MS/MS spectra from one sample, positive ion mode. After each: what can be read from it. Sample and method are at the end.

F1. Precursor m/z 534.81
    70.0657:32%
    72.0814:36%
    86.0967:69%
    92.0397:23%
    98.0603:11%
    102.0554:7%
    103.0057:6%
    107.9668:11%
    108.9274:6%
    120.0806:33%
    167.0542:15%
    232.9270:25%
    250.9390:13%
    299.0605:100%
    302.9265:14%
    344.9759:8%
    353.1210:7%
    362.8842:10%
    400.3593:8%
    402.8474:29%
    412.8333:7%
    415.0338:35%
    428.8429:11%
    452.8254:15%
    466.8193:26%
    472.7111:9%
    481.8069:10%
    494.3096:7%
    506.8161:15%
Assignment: Likely inorganic or metal-containing ion. RT 558 s.

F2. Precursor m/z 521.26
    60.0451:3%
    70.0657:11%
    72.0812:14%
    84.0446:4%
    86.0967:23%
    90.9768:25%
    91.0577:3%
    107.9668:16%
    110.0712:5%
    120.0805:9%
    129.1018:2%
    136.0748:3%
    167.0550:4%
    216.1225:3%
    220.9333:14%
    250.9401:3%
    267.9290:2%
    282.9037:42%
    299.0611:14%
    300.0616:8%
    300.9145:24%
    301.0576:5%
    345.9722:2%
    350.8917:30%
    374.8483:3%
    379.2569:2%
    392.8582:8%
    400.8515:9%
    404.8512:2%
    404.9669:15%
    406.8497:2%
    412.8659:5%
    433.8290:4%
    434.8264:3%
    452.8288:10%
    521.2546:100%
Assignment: Low-mass fragments fit 120.0805 C8H10N+, 110.0712 C5H8N3+, 86.0967 C5H12N+, 84.0446 C4H6NO+, 72.0812 C4H10N+, 70.0657 C4H8N+, 60.0451 C2H6NO+. Often a marker: 120.0805 (phenylalanine immonium), 86.0967 (leucine or isoleucine immonium), 70.0657 (proline immonium); isomers are possible. Formula: undetermined. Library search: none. RT 561 s.

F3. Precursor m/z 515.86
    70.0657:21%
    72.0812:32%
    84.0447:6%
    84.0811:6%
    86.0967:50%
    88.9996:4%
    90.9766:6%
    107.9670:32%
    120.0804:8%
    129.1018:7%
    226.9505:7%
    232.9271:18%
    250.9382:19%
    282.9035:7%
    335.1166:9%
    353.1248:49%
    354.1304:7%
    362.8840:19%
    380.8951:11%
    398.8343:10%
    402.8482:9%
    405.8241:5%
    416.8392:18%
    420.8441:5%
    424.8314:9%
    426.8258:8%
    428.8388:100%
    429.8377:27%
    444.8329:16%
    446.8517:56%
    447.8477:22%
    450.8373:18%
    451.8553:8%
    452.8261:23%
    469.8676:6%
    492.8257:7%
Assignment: Likely inorganic or metal-containing ion. RT 563 s.

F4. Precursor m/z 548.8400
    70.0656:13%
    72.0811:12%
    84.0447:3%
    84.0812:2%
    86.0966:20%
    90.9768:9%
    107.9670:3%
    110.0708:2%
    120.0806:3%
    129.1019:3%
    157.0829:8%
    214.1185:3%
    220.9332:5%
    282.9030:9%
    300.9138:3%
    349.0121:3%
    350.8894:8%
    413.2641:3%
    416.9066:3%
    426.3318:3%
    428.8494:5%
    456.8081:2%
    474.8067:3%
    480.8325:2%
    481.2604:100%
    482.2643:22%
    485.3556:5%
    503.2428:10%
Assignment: Likely inorganic or metal-containing ion. This scan alone may not settle the call. RT 564 s.

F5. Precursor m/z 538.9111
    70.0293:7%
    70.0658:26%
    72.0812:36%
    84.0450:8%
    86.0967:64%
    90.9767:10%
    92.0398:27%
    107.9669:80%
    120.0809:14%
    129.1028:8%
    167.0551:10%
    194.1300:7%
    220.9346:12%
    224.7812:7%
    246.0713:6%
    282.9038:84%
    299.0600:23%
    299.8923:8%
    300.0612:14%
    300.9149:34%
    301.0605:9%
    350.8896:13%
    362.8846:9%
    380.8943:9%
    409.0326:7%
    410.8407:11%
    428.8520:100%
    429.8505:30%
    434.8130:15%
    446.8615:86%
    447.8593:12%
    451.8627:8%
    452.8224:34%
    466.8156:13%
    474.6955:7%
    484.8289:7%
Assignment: Likely inorganic or metal-containing ion. RT 564 s.

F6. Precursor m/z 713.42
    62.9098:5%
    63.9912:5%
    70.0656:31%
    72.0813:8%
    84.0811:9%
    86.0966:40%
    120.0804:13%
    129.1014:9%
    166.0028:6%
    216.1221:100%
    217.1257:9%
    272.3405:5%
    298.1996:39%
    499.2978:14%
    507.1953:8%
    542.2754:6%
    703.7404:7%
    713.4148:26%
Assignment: Low-mass fragments fit 120.0804 C8H10N+, 86.0966 C5H12N+, 84.0811 C5H10N+, 72.0813 C4H10N+, 70.0656 C4H8N+. Often a marker: 86.0966 (leucine or isoleucine immonium), 70.0656 (proline immonium); isomers are possible. Formula: undetermined. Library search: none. RT 565 s.

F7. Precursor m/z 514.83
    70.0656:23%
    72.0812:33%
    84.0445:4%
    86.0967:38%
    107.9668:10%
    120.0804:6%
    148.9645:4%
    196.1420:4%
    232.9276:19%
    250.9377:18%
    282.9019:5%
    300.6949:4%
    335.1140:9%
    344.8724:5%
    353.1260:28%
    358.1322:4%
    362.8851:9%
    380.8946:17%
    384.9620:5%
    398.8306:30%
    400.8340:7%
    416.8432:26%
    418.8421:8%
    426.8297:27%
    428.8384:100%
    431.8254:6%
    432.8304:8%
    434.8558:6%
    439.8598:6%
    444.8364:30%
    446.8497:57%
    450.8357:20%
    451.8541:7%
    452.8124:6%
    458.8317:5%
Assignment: Likely inorganic or metal-containing ion. RT 569 s.

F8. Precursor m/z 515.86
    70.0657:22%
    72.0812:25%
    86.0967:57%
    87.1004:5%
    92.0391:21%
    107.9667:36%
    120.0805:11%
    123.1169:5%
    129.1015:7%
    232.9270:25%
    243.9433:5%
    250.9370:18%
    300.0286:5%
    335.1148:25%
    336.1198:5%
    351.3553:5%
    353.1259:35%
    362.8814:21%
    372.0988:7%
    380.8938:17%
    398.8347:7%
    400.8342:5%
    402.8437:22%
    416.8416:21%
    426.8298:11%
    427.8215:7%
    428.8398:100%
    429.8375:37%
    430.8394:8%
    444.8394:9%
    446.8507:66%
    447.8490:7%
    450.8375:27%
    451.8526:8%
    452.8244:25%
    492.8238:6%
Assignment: Likely inorganic or metal-containing ion. RT 570 s.

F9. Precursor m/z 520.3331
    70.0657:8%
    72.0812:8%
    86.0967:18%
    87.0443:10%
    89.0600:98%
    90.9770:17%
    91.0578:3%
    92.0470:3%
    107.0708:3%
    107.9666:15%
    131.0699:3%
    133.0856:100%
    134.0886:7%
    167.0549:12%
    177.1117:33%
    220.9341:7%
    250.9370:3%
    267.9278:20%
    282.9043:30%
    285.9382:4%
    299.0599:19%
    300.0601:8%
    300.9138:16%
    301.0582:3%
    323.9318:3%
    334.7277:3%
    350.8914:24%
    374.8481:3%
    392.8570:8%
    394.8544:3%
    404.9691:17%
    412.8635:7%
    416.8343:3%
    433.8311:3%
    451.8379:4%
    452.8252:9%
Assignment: Low-mass fragments fit 89.0600 C4H9O2+, 87.0443 C4H7O2+, 86.0967 C5H12N+, 72.0812 C4H10N+, 70.0657 C4H8N+. Often a marker: 89.0600 (polyethylene glycol unit), 86.0967 (leucine or isoleucine immonium); isomers are possible. Formula: undetermined. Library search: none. RT 576 s.

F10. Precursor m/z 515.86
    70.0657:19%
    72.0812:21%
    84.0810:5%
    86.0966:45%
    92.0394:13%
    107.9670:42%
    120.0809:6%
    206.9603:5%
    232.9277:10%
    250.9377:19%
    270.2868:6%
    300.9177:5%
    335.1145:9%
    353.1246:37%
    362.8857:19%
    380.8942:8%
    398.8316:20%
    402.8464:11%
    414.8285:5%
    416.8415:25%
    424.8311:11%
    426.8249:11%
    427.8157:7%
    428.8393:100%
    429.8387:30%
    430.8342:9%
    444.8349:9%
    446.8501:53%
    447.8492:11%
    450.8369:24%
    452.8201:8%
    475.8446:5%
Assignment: Likely inorganic or metal-containing ion. RT 576 s.

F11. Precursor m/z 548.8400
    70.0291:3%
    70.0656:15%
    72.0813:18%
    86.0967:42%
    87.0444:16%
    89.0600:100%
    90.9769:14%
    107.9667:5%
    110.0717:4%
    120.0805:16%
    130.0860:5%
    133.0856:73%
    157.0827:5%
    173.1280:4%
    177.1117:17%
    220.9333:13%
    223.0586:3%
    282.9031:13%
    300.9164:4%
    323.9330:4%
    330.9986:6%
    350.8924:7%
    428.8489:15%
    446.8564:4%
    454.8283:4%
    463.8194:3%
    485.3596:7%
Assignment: Likely inorganic or metal-containing ion. This scan alone may not settle the call. RT 580 s.

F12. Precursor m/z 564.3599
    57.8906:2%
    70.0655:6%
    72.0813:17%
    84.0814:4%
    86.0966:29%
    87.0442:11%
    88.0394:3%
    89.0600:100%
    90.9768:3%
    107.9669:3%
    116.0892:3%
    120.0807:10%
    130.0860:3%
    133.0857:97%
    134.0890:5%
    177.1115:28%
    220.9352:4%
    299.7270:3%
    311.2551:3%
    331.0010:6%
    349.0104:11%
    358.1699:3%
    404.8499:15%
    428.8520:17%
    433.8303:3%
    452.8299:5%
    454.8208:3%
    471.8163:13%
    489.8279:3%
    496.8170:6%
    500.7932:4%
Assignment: Low-mass fragments fit 120.0807 C8H10N+, 89.0600 C4H9O2+, 87.0442 C4H7O2+, 86.0966 C5H12N+, 72.0813 C4H10N+, 70.0655 C4H8N+. Often a marker: 89.0600 (polyethylene glycol unit), 86.0966 (leucine or isoleucine immonium); isomers are possible. Formula: undetermined. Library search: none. RT 582 s.

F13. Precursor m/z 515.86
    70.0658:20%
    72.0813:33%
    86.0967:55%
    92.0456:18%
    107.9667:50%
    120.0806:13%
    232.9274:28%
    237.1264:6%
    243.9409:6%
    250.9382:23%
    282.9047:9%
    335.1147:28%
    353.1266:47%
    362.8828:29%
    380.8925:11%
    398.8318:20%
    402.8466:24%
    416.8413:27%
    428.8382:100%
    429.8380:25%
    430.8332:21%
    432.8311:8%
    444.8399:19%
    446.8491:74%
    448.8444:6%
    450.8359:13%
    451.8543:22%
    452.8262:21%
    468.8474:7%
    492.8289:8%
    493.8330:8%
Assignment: Likely inorganic or metal-containing ion. RT 583 s.

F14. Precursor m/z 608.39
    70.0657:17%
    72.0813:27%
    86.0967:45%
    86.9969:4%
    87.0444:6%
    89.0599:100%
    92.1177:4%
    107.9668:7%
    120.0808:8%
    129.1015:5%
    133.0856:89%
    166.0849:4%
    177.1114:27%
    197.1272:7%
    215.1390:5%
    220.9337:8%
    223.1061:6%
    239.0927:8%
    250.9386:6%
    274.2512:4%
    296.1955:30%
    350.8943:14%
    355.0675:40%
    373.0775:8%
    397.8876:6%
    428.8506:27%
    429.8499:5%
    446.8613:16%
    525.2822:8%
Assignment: Low-mass fragments fit 120.0808 C8H10N+, 89.0599 C4H9O2+, 87.0444 C4H7O2+, 86.0967 C5H12N+, 72.0813 C4H10N+, 70.0657 C4H8N+. Often a marker: 89.0599 (polyethylene glycol unit), 86.0967 (leucine or isoleucine immonium), 70.0657 (proline immonium); isomers are possible. Formula: undetermined. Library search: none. RT 588 s.

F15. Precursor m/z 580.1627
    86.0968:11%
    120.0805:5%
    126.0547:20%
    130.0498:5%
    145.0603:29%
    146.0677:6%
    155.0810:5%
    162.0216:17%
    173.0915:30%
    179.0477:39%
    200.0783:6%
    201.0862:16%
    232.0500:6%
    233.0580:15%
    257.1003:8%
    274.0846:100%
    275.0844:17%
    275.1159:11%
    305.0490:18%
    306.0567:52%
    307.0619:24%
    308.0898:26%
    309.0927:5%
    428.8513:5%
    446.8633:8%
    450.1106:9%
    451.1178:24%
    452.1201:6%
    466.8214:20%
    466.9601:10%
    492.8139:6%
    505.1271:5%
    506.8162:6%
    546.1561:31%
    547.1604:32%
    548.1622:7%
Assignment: Low-mass fragments fit 130.0498 C5H8NO3+, 86.0968 C5H12N+. Formula: undetermined. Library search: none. RT 589 s.

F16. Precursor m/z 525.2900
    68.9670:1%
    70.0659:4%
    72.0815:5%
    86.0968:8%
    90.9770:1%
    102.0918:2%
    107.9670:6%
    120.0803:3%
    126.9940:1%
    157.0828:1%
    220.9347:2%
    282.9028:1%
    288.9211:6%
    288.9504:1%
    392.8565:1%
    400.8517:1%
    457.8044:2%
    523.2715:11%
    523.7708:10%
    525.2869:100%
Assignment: Low-mass fragments fit 102.0918 C5H12NO+, 86.0968 C5H12N+, 72.0815 C4H10N+, 70.0659 C4H8N+. Often a marker: 86.0968 (leucine or isoleucine immonium), 70.0659 (proline immonium); isomers are possible. Formula: undetermined. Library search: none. RT 593 s.

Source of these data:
Organism or sample type: Nostoc punctiforme
Mass spectrometer: Q Exactive
Preparation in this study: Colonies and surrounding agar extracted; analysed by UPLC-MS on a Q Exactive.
Strain: ATCC 29133 (PCC 73102)
Extract: colony and surrounding agar
Genotype: pks2 knockout
Dataset: Nostoc punctiforme ATCC 29133
